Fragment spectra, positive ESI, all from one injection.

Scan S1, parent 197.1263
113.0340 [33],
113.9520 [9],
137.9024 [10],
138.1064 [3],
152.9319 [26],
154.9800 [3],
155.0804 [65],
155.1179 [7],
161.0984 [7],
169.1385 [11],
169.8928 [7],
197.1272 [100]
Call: Ion formula probably C10H17N2O2+. A better scan would help confirm this. Retention time: 1108 s.
Peak assignments: m/z 113.0340 C4H5N2O2+ loss of C6H12; m/z 155.0804 C7H11N2O2+ loss of C3H6; m/z 155.1179 C8H15N2O+ loss of C2H2O; m/z 197.1272 precursor

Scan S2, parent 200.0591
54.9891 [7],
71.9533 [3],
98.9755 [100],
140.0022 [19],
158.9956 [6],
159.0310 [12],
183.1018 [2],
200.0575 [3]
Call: Reads as calcium adduct ion (CaC7H14NO3+). Retention time: 1121 s.

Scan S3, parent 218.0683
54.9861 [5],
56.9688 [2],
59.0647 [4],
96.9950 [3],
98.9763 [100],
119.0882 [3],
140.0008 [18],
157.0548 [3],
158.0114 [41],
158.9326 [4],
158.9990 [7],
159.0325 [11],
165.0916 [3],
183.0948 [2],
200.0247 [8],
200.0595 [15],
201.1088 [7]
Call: Reads as calcium adduct ion (CaC7H16NO4+). Retention time: 1114 s.

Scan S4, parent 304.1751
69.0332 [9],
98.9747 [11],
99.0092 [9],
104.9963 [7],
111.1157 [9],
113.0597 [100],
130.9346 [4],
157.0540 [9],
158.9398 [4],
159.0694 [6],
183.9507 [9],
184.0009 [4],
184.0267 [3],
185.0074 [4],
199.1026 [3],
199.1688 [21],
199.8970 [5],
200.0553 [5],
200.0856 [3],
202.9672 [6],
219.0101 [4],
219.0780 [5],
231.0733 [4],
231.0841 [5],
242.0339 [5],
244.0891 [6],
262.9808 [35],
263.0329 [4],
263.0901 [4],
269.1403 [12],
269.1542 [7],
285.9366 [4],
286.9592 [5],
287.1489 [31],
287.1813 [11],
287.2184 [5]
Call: [M+NH4]+ of C14H22O6; a weak lead is C=C(C)C(=O)OCCOCCOCCOC(=O)C(=C)C or something close to it. Retention time: 1123 s.
Peak assignments: m/z 69.0332 C4H5O+; m/z 111.1157 C8H15+; m/z 113.0597 C6H9O2+; m/z 199.1688 C12H23O2+; m/z 287.1489 C14H23O6+ loss of NH3
Candidates for C14H22O6 [M+NH4]+, with the chance of each: C=C(C)C(=O)OCCOCCOCCOC(=O)C(=C)C 0.40; not listed 0.60

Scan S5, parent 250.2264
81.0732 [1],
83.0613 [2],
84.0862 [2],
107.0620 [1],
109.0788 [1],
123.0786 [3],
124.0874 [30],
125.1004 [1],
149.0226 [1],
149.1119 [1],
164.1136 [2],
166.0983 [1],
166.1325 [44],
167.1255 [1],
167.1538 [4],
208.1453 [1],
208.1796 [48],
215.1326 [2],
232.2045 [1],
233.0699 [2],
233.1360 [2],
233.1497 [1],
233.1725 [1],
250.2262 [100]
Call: Likely formula C15H27N3 ([M+H]+, ion C15H28N3+). Retention time: 1099 s.
Peak assignments: m/z 124.0874 C6H10N3+; m/z 166.1325 C9H16N3+ loss of C6H12; m/z 167.1538 C10H19N2+ loss of C5H9N; m/z 208.1796 C12H22N3+ loss of C3H6; m/z 250.2262 precursor

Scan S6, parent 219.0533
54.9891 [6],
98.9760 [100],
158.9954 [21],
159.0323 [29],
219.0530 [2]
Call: Reads as metal adduct ion. Retention time: 1112 s.

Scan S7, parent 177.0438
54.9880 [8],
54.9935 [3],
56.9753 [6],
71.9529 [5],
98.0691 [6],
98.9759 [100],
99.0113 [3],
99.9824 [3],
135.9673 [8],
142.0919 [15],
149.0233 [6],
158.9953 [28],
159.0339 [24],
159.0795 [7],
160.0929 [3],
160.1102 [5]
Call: Reads as metal adduct ion. Retention time: 1117 s.

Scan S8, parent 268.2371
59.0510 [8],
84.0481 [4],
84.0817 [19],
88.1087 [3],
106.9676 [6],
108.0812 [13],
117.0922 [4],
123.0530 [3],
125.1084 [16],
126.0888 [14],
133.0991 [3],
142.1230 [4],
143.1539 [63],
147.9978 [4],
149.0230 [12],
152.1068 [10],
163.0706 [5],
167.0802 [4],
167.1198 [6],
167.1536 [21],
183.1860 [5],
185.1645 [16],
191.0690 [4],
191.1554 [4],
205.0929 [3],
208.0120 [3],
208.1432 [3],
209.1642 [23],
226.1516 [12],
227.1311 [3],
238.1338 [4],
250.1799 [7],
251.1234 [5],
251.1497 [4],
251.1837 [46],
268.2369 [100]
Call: Ion formula probably C15H30N3O+. Another ion of the same compound would help confirm this. Retention time: 1103 s.
Peak assignments: m/z 84.0817 C5H10N+; m/z 108.0812 C7H10N+; m/z 125.1084 C7H13N2+; m/z 142.1230 C8H16NO+; m/z 143.1539 C8H19N2+; m/z 152.1068 C9H14NO+; m/z 167.1536 C10H19N2+; m/z 183.1860 C11H23N2+ loss of C4H7NO; m/z 185.1645 C10H21N2O+ loss of C5H9N; m/z 191.1554 C12H19N2+ loss of C3H11NO; m/z 209.1642 C12H21N2O+ loss of C3H9N; m/z 268.2369 precursor

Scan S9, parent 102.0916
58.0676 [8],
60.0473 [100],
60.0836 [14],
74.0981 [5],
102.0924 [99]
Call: Ion formula probably C5H12NO+. Retention time: 1105 s.

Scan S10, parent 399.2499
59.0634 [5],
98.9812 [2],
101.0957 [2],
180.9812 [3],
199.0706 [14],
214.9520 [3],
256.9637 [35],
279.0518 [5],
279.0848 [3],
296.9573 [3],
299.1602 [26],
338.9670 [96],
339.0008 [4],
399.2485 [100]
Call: Ion formula probably C18H40O7P+. Some main peaks are unassigned, so the spectrum may be mixed. Retention time: 1130 s.

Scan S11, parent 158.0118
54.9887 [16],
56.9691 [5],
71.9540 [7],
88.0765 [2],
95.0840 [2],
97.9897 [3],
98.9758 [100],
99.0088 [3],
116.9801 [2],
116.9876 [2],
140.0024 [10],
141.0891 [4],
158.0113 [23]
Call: Reads as inorganic or metal-containing ion. Retention time: 1119 s.

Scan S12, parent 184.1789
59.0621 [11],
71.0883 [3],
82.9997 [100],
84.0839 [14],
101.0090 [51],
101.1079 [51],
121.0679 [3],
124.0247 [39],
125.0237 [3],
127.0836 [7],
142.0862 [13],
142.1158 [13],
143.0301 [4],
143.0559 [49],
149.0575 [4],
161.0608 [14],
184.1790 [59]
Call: Ion formula probably C10H22N3+. This spectrum alone may not be enough to confirm it. Some main peaks are unassigned, so the spectrum may be mixed. Retention time: 1107 s.

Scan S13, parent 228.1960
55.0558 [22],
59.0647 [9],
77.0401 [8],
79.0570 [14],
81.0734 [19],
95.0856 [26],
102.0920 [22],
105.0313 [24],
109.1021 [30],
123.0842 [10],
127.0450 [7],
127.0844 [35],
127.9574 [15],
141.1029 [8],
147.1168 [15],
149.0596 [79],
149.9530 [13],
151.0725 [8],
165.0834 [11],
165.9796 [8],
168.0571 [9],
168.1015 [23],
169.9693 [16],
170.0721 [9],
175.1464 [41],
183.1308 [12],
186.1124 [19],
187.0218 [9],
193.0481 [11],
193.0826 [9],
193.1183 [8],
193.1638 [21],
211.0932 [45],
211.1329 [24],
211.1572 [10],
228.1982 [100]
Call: By mass alone: 109.1021 C8H13+, 102.0920 C5H12NO+, 95.0856 C7H11+. Retention time: 1114 s.

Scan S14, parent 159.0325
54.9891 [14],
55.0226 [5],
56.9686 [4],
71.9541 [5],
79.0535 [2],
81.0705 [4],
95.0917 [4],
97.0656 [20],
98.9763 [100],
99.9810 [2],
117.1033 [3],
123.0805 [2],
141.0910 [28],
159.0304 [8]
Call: Reads as inorganic or metal-containing ion. A better scan would help confirm this. Retention time: 1116 s.

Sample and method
Organism or sample type: Homo sapiens
Method: positive ion mode
Material: white adipose tissue
Treatment: vehicle control (untreated)
Study: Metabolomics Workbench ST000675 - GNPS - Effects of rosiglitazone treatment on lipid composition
